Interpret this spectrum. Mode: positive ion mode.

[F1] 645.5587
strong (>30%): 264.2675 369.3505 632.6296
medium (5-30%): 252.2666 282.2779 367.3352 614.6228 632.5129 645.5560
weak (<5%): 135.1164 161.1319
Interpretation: Ion formula probably C45H73O2+. Some main peaks are unassigned, so the spectrum may be mixed. Retention time: 9.0 min.

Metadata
Species: Homo sapiens
Material: plasma
Project: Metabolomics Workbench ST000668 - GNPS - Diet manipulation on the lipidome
Tags: Metabolomics Workbench, ST000668, MS analysis
